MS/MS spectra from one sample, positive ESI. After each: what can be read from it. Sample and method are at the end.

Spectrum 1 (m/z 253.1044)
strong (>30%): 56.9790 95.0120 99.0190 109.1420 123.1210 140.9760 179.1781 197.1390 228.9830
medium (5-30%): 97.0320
No confident formula. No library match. Eluted at 104 s.

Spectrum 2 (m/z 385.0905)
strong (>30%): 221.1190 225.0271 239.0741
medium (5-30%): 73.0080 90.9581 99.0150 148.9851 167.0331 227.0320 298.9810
Tentative formulas, best first: C14H18N4O7P+ (64% of fragment height). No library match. Eluted at 103 s.

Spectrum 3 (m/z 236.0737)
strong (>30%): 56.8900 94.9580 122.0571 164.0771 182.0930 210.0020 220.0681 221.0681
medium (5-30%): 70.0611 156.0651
No confident formula. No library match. Eluted at 107 s.

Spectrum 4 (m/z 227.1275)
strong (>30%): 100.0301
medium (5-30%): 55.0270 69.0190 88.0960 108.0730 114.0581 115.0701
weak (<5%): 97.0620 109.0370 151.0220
Ion C12H19O4+, likely [M+H]+ of C12H18O4; structure open. A better scan would help confirm this. Confidence 0.90. Eluted at 106 s.
Structure candidates for C12H18O4 [M+H]+, most likely first: 0.44 1,6-Bis(acryloyloxy)hexane, C=CC(=O)OCCCCCCOC(=O)C=C; 0.07 (3-methyl-5-prop-2-enoyloxypentyl) prop-2-enoate, C=CC(=O)OCCC(C)CCOC(=O)C=C; 0.04 2-prop-2-enoyloxyhexyl prop-2-enoate, C=CC(=O)OCC(CCCC)OC(=O)C=C; 0.04 5-prop-2-enoyloxyhexyl prop-2-enoate, C=CC(=O)OCCCCC(C)OC(=O)C=C; 0.41 something else

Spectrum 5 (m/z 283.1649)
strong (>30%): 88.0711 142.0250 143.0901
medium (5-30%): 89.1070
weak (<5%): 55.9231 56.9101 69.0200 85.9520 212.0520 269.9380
Best ion formula, uncertain: C14H23N2O4+. A better scan would help confirm this. Some main peaks are unassigned, so the spectrum may be mixed. Eluted at 104 s.

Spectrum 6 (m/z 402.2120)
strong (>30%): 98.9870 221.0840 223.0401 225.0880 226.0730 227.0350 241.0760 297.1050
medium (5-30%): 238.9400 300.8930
Likely siloxane background ion. A better scan would help confirm this. Confidence 0.93. Eluted at 106 s.

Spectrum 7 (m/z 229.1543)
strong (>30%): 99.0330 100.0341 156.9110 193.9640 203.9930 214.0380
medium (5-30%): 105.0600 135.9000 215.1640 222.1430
Best ion formula, uncertain: C11H21N2O3+. A better scan would help confirm this. Some main peaks are unassigned, so the spectrum may be mixed. Eluted at 105 s.

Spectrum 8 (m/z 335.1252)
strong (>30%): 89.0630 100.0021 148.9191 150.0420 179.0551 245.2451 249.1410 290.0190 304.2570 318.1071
No confident formula. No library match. Eluted at 103 s.

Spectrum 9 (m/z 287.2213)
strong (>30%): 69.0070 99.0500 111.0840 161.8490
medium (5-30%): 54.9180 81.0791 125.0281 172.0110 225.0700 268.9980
Best ion formula, uncertain: C16H31O4+. A better scan would help confirm this. Some main peaks are unassigned, so the spectrum may be mixed. Eluted at 104 s.

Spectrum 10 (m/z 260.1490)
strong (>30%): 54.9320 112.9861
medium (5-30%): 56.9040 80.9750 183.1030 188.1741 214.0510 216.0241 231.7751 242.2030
Best ion formula, uncertain: C12H22NO5+. Confidence 0.79. Eluted at 105 s.
Fragment ions: 112.9861 C4HO4+

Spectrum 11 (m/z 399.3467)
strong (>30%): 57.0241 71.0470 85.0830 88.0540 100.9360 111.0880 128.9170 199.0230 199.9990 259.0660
Best ion formula, uncertain: C24H47O4+. Some main peaks are unassigned, so the spectrum may be mixed. Eluted at 107 s.

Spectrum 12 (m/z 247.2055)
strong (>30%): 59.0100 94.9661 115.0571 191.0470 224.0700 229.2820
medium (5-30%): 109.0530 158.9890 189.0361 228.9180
No confident formula. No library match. Eluted at 106 s.

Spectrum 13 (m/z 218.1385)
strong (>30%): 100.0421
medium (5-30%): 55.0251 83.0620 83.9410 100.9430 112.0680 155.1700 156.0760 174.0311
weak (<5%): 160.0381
Best ion formula, uncertain: C10H20NO4+. Some main peaks are unassigned, so the spectrum may be mixed. Eluted at 104 s.

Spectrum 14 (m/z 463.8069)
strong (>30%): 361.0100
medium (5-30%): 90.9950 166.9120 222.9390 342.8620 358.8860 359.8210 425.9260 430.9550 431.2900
Likely inorganic or metal-containing ion. Confidence 0.65. Eluted at 104 s.

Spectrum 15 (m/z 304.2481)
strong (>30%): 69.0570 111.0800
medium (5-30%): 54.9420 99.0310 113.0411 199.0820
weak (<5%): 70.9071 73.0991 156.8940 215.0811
Tentative formulas, best first: C16H34NO4+ (42% of fragment height). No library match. Eluted at 103 s.

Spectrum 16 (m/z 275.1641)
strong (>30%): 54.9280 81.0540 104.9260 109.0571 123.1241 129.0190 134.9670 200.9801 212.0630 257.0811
No confident formula. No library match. Eluted at 103 s.

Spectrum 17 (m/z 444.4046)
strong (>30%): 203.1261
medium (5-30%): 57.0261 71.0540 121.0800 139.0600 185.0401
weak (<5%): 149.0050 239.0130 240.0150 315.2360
Best ion formula, uncertain: C26H54NO4+. Eluted at 104 s.

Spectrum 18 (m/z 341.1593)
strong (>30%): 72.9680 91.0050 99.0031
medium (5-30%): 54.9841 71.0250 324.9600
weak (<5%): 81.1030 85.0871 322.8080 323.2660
Best ion formula, uncertain: C17H25O7+. This ion alone may not settle the call. Some main peaks are unassigned, so the spectrum may be mixed. Eluted at 108 s.

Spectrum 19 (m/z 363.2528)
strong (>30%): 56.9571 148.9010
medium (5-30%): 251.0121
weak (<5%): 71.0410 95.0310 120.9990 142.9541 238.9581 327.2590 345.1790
Composition C22H35O4+; not identified further. A better scan would help confirm this. Some main peaks are unassigned, so the spectrum may be mixed. Eluted at 108 s.

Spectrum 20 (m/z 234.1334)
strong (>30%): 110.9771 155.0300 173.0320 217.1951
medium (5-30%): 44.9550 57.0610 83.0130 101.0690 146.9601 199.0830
Best ion formula, uncertain: C10H20NO5+. A better scan would help confirm this. Some main peaks are unassigned, so the spectrum may be mixed. Eluted at 108 s.

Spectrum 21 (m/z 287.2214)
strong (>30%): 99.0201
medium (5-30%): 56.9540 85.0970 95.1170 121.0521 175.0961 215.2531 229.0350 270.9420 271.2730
Best ion formula, uncertain: C16H31O4+. A better scan would help confirm this. Some main peaks are unassigned, so the spectrum may be mixed. Eluted at 108 s.

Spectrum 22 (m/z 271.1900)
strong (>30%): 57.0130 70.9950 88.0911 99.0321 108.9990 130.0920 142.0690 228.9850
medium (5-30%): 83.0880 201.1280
No confident formula. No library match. Eluted at 105 s.

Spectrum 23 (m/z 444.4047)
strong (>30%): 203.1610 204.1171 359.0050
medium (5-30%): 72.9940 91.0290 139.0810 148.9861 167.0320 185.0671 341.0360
Best ion formula, uncertain: C26H54NO4+. A better scan would help confirm this. Some main peaks are unassigned, so the spectrum may be mixed. Eluted at 105 s.

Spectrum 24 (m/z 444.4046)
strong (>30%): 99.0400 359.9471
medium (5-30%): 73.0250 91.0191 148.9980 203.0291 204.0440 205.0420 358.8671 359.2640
Best ion formula, uncertain: C26H54NO4+. A better scan would help confirm this. Some main peaks are unassigned, so the spectrum may be mixed. Eluted at 107 s.

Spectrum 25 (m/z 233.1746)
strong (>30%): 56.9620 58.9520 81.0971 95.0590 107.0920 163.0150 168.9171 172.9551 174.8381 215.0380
No confident formula. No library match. Eluted at 103 s.

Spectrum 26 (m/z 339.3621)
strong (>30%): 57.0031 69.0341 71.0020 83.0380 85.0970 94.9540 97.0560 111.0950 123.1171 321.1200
No confident formula. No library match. Eluted at 103 s.

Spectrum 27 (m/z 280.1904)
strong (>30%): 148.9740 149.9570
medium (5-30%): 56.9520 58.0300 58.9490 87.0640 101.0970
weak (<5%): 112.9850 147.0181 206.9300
Best ion formula, uncertain: C16H26NO3+. Some main peaks are unassigned, so the spectrum may be mixed. Eluted at 108 s.

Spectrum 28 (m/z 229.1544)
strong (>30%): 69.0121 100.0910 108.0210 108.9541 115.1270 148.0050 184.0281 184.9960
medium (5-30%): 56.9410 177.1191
Best ion formula, uncertain: C11H21N2O3+. A better scan would help confirm this. Some main peaks are unassigned, so the spectrum may be mixed. Eluted at 103 s.

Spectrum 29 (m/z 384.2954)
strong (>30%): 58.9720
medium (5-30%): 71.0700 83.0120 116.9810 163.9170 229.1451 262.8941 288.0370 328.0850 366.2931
No confident formula. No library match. Eluted at 106 s.

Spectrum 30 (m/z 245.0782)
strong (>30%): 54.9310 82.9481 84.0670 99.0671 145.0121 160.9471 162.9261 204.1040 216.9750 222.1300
Best ion formula, uncertain: C12H14NaO4+. A better scan would help confirm this. Some main peaks are unassigned, so the spectrum may be mixed. Eluted at 104 s.

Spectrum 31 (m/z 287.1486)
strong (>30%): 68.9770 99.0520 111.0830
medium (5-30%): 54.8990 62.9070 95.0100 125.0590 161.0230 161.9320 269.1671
No confident formula. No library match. Eluted at 106 s.

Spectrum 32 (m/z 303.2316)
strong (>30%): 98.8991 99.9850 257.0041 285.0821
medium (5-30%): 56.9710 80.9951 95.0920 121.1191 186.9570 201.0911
Best ion formula, uncertain: C20H31O2+. A better scan would help confirm this. Some main peaks are unassigned, so the spectrum may be mixed. Eluted at 103 s.

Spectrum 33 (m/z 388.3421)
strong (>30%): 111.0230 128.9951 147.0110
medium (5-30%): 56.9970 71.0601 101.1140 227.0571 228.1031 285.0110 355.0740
No confident formula. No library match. Eluted at 106 s.

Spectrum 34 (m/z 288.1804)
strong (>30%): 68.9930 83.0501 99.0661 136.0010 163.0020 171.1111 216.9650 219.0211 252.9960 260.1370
No confident formula. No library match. Eluted at 106 s.

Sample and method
Organism: Homo sapiens
Instrument: Orbitrap Eclipse
Method: MS/MS in quadrupole linear ion trap
Material: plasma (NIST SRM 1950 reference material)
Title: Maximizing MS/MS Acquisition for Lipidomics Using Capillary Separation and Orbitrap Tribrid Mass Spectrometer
